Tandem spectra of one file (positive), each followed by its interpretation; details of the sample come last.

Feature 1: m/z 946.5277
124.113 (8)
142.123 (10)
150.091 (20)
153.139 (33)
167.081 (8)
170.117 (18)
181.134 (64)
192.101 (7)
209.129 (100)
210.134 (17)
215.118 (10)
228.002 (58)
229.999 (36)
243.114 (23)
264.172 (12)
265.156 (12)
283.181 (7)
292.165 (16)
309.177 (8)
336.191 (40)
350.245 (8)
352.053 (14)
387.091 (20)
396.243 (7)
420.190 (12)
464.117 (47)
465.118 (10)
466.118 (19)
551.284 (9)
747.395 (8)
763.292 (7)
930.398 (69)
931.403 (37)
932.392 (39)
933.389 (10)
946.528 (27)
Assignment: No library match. No confident formula. By mass alone: 153.139 C9H17N2+, 124.113 C8H14N+. Retention time: 213 s.

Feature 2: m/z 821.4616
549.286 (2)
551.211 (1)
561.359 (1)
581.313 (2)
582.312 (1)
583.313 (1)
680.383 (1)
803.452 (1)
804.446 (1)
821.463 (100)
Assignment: C42H66N6NaO7S+; most likely C42H66N6O7S as [M+Na]+. No structure assigned. This ion alone may not settle the call. Retention time: 215 s.
Peak formulas, by exact mass: 551.211 = C31H35O7S+; 803.452 = C42H64N6NaO6S+ loss of H2O; 821.463 = C42H66N6NaO7S+ precursor

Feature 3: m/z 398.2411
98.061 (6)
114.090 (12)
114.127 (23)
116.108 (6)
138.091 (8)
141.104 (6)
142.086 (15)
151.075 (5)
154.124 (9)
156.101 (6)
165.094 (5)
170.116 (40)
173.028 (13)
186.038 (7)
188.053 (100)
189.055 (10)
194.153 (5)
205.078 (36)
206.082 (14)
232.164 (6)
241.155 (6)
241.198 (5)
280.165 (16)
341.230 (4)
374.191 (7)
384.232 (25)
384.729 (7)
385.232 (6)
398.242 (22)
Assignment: Best ion formula, uncertain: C21H33N3NaO3+. This ion alone may not settle the call. Much of the strong signal is not assigned to this ion. Retention time: 223 s.

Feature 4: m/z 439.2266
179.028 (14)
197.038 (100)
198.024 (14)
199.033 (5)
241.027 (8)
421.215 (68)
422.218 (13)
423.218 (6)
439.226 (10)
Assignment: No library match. Formula candidates: C22H35N2O5S+ (84% of fragment height). Neutral losses: H2O to 421.215. Retention time: 225 s.

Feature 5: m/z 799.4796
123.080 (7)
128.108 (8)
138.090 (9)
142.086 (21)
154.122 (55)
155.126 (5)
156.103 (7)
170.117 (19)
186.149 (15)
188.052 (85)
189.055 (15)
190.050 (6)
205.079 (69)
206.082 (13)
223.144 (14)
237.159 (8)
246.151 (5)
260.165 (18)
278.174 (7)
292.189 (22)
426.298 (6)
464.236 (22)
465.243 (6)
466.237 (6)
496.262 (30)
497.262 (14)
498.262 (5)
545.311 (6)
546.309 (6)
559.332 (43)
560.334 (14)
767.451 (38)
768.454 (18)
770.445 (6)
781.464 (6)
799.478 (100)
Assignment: C42H67N6O7S+; most likely C42H66N6O7S as [M+H]+. No structure assigned. Retention time: 227 s.
Peak formulas, by exact mass: 123.080 = C8H11O+; 128.108 = C7H14NO+; 138.090 = C8H12NO+; 142.086 = C7H12NO2+; 154.122 = C9H16NO+; 170.117 = C9H16NO2+; 186.149 = C10H20NO2+; 190.050 = C10H8NO3+; 205.079 = C11H13N2S+; 223.144 = C12H19N2O2+; 260.165 = C16H22NO2+; 278.174 = C16H24NO3+; 466.237 = C23H36N3O5S+; 496.262 = C28H38N3O3S+; 497.262 = C28H37N2O6+; 767.451 = C41H63N6O6S+ loss of CH4O; 781.464 = C42H65N6O6S+ loss of H2O; 799.478 = C42H67N6O7S+ precursor

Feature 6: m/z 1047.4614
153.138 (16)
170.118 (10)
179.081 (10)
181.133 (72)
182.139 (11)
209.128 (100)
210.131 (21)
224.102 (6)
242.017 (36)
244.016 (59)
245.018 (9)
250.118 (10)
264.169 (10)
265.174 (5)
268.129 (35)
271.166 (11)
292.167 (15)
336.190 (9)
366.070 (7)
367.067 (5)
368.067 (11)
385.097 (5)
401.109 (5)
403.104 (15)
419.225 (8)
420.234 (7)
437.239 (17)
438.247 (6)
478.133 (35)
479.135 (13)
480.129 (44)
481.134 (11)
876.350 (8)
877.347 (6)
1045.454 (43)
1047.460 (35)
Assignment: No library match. No confident formula. By mass alone: 170.118 C9H16NO2+, 153.138 C9H17N2+. Retention time: 232 s.

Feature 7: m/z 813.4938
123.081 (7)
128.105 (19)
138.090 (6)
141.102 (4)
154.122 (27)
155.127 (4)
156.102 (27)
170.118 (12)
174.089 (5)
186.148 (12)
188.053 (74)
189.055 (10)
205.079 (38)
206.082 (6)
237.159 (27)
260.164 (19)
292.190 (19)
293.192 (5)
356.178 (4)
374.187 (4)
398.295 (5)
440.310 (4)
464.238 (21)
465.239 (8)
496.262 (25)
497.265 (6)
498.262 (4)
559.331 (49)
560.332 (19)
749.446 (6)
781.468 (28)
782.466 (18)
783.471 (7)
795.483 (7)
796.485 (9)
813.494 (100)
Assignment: Tentatively CCC(C)C(C(CC(=O)N1CCCC1C(OC)C(C)C(=O)NC(Cc1ccccc1)c1nccs1)OC)N(C)C(=O)C(NC(=O)C(C(C)C)N(C)C(C)=O)C(C)C or a related isomer (C43H68N6O7S, [M+H]+). Retention time: 234 s.
Ranked candidates for C43H68N6O7S [M+H]+: CCC(C)C(C(CC(=O)N1CCCC1C(OC)C(C)C(=O)NC(Cc1ccccc1)c1nccs1)OC)N(C)C(=O)C(NC(=O)C(C(C)C)N(C)C(C)=O)C(C)C, p=0.14; something else, p=0.86
Peak formulas, by exact mass: 123.081 = C8H11O+; 138.090 = C8H12NO+; 141.102 = C7H13N2O+; 154.122 = C9H16NO+; 156.102 = C8H14NO2+; 170.118 = C9H16NO2+; 186.148 = C10H20NO2+; 188.053 = C11H10NS+; 205.079 = C11H13N2S+; 237.159 = C13H21N2O2+; 260.164 = C16H22NO2+; 292.190 = C17H26NO3+; 749.446 = C41H61N6O5S+ loss of C2H8O2; 781.468 = C42H65N6O6S+ loss of CH4O; 795.483 = C43H67N6O6S+ loss of H2O; 813.494 = C43H69N6O7S+ precursor

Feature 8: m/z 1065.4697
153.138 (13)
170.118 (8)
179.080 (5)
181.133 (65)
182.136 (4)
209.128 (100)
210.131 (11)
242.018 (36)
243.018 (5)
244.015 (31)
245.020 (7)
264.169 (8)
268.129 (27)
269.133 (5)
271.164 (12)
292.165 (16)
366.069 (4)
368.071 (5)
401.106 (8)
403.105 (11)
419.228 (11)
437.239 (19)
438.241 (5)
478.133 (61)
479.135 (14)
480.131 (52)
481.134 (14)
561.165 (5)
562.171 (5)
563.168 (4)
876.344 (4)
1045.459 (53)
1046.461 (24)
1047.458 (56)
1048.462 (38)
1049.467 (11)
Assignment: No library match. No confident formula. Neutral losses: H2O to 1047.458, HF to 1045.459. By mass alone: 170.118 C9H16NO2+, 153.138 C9H17N2+. Retention time: 234 s.

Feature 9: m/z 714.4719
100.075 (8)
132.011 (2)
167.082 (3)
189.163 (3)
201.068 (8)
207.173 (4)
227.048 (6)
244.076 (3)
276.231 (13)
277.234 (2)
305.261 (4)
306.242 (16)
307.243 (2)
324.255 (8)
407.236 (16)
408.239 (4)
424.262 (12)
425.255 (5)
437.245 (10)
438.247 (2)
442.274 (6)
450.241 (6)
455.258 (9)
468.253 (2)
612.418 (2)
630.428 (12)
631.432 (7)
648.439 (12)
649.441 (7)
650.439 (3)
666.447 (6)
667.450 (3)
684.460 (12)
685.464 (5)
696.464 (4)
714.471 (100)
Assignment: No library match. Formula candidates: C38H69NO9P+ (100% of fragment height). If right, neutral C38H68NO9P, [M+H]+. If C38H69NO9P+: fragments: 696.464 C38H67NO8P+, 684.460 C37H67NO8P+, 666.447 C37H65NO7P+, 650.439 C33H65NO9P+, 649.441 C34H66O9P+, 648.439 C37H63NO6P+, 631.432 C34H64O8P+, 630.428 C37H61NO5P+, 612.418 C37H59NO4P+, 468.253 C24H39NO6P+, 455.258 C24H40O6P+, 442.274 C23H41NO5P+, 437.245 C24H38O5P+, 424.262 C23H39NO4P+, 407.236 C23H36O4P+, 324.255 C19H34NO3+, 306.242 C19H32NO2+, 276.231 C18H30NO+, 244.076 C17H10NO+, 207.173 C14H23O+, 201.068 C9H14O3P+, 189.163 C14H21+, 100.075 C5H10NO+. Neutral losses: H2O to 696.464, CH2O to 684.460. Retention time: 235 s.

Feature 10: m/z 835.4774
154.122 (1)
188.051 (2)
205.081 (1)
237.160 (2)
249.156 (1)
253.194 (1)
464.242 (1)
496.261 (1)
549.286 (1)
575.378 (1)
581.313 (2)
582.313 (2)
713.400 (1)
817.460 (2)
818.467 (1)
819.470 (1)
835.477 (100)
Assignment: C43H68N6NaO7S+; most likely C43H68N6O7S as [M+Na]+. No structure assigned. Likely class: Peptidomimetics. This ion alone may not settle the call. Retention time: 237 s.
Peak formulas, by exact mass: 154.122 = C9H16NO+; 817.460 = C43H66N6NaO6S+ loss of H2O; 835.477 = C43H68N6NaO7S+ precursor

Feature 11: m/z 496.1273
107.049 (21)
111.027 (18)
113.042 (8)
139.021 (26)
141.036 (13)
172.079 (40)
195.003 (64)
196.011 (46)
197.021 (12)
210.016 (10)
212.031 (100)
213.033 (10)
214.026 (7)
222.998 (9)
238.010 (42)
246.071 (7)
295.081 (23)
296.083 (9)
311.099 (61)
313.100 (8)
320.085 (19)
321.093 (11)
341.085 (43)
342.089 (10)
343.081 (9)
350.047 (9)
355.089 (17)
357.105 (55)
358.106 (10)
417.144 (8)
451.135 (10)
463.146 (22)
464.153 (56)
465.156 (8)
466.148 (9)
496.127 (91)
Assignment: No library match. No confident formula. Retention time: 238 s.

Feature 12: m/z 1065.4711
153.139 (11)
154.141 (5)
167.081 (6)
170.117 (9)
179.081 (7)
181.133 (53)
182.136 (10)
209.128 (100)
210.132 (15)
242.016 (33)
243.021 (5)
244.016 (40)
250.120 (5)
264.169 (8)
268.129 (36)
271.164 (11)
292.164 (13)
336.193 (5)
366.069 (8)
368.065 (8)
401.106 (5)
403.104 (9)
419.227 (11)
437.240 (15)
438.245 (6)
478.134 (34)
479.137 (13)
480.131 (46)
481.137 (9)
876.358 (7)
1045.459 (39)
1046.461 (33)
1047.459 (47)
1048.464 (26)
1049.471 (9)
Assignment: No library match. No confident formula. Neutral losses: H2O to 1047.459, HF to 1045.459. By mass alone: 153.139 C9H17N2+. Retention time: 238 s.

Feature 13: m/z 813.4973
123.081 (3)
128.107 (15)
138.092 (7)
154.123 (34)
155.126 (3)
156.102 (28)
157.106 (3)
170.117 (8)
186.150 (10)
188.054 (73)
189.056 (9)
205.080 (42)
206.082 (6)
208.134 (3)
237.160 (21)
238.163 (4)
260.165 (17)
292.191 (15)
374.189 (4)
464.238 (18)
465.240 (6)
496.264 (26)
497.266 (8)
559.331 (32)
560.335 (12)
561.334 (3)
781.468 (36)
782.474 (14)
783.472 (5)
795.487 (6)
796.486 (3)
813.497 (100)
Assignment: Tentatively CCC(C)C(C(CC(=O)N1CCCC1C(OC)C(C)C(=O)NC(Cc1ccccc1)c1nccs1)OC)N(C)C(=O)C(NC(=O)C(C(C)C)N(C)C(C)=O)C(C)C or a related isomer (C43H68N6O7S, [M+H]+). Likely class: Peptidomimetics. Retention time: 240 s.
Ranked candidates for C43H68N6O7S [M+H]+: CCC(C)C(C(CC(=O)N1CCCC1C(OC)C(C)C(=O)NC(Cc1ccccc1)c1nccs1)OC)N(C)C(=O)C(NC(=O)C(C(C)C)N(C)C(C)=O)C(C)C, p=0.14; something else, p=0.86
Peak formulas, by exact mass: 123.081 = C8H11O+; 128.107 = C7H14NO+; 138.092 = C8H12NO+; 154.123 = C9H16NO+; 156.102 = C8H14NO2+; 170.117 = C9H16NO2+; 186.150 = C10H20NO2+; 188.054 = C11H10NS+; 205.080 = C11H13N2S+; 208.134 = C12H18NO2+; 237.160 = C13H21N2O2+; 260.165 = C16H22NO2+; 292.191 = C17H26NO3+; 496.264 = C28H38N3O3S+; 781.468 = C42H65N6O6S+ loss of CH4O; 795.487 = C43H67N6O6S+ loss of H2O; 813.497 = C43H69N6O7S+ precursor

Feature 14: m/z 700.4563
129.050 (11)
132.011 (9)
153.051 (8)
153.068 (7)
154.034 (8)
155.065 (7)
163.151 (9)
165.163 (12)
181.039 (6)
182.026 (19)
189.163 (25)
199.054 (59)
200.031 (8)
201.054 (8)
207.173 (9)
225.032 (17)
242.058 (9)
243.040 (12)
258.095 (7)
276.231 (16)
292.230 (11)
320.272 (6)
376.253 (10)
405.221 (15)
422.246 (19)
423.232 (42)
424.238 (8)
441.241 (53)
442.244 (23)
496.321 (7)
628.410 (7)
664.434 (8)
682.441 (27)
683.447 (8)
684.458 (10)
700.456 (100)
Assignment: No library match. No confident formula. Neutral losses: 2 H2O to 664.434. By mass alone: 165.163 C12H21+. Retention time: 241 s.

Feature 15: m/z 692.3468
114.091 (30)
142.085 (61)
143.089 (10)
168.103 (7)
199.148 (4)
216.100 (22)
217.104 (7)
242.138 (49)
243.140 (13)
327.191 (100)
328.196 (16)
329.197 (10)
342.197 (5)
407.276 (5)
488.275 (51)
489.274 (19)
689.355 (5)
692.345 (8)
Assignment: Best ion formula, uncertain: C37H50N5O6S+. This ion alone may not settle the call. Retention time: 244 s.
Peak formulas, by exact mass: 114.091 = C6H12NO+; 168.103 = C9H14NO2+; 199.148 = C15H19+; 327.191 = C16H27N2O5+; 692.345 = C37H50N5O6S+ precursor

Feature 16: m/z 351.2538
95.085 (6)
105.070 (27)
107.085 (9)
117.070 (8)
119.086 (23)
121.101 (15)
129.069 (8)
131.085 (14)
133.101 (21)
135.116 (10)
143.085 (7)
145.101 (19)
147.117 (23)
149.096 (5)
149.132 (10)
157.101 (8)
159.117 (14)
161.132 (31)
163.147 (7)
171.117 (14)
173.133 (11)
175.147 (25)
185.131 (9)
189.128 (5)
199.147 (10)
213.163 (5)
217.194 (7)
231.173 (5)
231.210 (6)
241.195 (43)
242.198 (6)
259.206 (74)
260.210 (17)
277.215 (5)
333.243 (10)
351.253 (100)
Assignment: Likely the lipid MG 18:4 (C21H34O4, [M+H]+). Retention time: 248 s.
Peak formulas, by exact mass: 95.085 = C7H11+; 105.070 = C8H9+; 107.085 = C8H11+; 117.070 = C9H9+; 119.086 = C9H11+; 121.101 = C9H13+; 129.069 = C10H9+; 131.085 = C10H11+; 133.101 = C10H13+; 135.116 = C10H15+; 143.085 = C11H11+; 145.101 = C11H13+; 147.117 = C11H15+; 149.096 = C10H13O+; 149.132 = C11H17+; 157.101 = C12H13+; 159.117 = C12H15+; 161.132 = C12H17+; 171.117 = C13H15+; 173.133 = C13H17+; 175.147 = C13H19+; 185.131 = C14H17+; 189.128 = C13H17O+; 217.194 = C16H25+; 231.173 = C16H23O+; 231.210 = C17H27+; 241.195 = C18H25+; 259.206 = C18H27O+ loss of C3H8O3; 277.215 = C18H29O2+ loss of C3H6O2; 333.243 = C21H33O3+ loss of H2O; 351.253 = C21H35O4+ precursor

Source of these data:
Organism or sample type: Cyanobacteria
Mass spectrometer: maXis
Study: Cyanobacteria Plate 32 33 34
Keywords: cyanobacterial extracts
MassIVE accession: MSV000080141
